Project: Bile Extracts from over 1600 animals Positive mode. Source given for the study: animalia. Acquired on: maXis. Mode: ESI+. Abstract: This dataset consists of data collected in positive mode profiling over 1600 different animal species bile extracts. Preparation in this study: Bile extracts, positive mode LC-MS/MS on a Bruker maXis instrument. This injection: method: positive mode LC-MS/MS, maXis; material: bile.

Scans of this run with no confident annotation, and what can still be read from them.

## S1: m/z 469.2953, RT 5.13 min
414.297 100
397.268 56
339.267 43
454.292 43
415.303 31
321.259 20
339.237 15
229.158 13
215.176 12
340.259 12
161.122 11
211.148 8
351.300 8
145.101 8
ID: Ion formula C27H42NaO5+; adduct and structure open. Another ion of the same compound would help confirm this. Much of the strong signal is not assigned to this ion.

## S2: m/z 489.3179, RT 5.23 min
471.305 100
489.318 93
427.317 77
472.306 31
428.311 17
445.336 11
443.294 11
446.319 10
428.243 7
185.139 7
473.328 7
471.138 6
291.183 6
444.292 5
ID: Likely formula C27H46O6 ([M+Na]+, ion C27H46NaO6+). Likely class: Steroids and steroid derivatives. A better scan would help confirm this. (p = 0.92).
Possible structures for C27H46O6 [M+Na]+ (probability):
  CC(CCC(O)C(C)C(=O)O)C1CCC2C3C(O)CC4CC(O)CCC4(C)C3CC(O)C12C (7%)
  CC(CCCC(C)(O)C(=O)O)C1CCC2C3C(O)CC4CC(O)CCC4(C)C3CC(O)C12C (5%)
  something else (88%)
Assigned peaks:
  291.183 = C14H27O6+
  427.317 = C26H44NaO3+
  471.305 = C27H44NaO5+
  489.318 = precursor

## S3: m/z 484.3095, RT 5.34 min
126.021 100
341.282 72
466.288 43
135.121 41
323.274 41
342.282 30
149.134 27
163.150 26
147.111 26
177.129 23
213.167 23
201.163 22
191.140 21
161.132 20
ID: Tentatively Taurolithocholic acid, CC(CCC(=O)NCCS(=O)(=O)O)C1CCC2C3CCC4CC(O)CCC4(C)C3CCC12C (C26H45NO5S, [M+H]+). Likely class: Steroids and steroid derivatives. (p = 0.54).
Possible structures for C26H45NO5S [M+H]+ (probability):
  Taurolithocholic acid, CC(CCC(=O)NCCS(=O)(=O)O)C1CCC2C3CCC4CC(O)CCC4(C)C3CCC12C (54%)
  CC(CCC(=O)NCCS(=O)(=O)O)C1CCC2C3CCC4CC(O)CCC4(C)C3CC(C)C12 (4%)
  something else (42%)
Assigned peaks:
  126.021 = C2H8NO3S+
  161.132 = C12H17+
  163.150 = C12H19+
  201.163 = C15H21+
  213.167 = C13H25S+
  341.282 = C24H37O+

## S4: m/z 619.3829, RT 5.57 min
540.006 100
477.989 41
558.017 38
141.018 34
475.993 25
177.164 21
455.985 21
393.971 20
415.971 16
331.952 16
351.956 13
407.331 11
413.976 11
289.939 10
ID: Tentative composition C35H55O9+. Much of the strong signal is not assigned to this ion.

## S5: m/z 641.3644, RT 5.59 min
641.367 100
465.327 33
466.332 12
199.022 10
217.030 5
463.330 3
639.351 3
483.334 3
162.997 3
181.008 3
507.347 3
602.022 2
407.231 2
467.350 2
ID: Likely formula C35H54O9 ([M+Na]+, ion C35H54NaO9+).

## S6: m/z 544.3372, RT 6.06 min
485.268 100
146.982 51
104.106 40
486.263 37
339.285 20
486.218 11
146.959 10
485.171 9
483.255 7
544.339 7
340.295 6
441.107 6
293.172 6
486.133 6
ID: Likely formula C26H52NO7P ([M+Na]+, ion C26H52NNaO7P+). Likely class: Glycerophospholipids. (p = 0.94).
Assigned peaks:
  104.106 = C5H14NO+
  146.982 = C2H5NaO4P+
  485.268 = C23H43NaO7P+
  486.263 = C22H42NNaO7P+
  544.339 = precursor

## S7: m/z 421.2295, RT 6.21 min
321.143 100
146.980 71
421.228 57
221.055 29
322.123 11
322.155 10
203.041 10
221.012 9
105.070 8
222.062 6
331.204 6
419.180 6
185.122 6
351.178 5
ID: Tentatively Tri(butoxyethyl)phosphate, CCCCOCCOP(=O)(OCCOCCCC)OCCOCCCC (C18H39O7P, [M+Na]+). Likely class: Organic phosphoric acids and derivatives. (p = 0.64).
Possible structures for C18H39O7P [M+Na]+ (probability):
  Tri(butoxyethyl)phosphate, CCCCOCCOP(=O)(OCCOCCCC)OCCOCCCC (69%)
  something else (31%)
Assigned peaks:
  105.070 = C8H9+
  146.980 = C2H5NaO4P+
  321.143 = C12H27NaO6P+
  421.228 = precursor

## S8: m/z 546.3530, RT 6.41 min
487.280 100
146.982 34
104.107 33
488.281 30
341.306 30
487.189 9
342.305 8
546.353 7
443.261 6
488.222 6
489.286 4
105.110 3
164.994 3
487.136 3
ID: Tentatively the lipid LPC 18:0 (C26H54NO7P, [M+Na]+). (p = 0.53).
Assigned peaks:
  104.107 = C5H14NO+
  146.982 = C2H5NaO4P+
  341.306 = C21H41O3+
  487.280 = C23H45NaO7P+
  546.353 = precursor
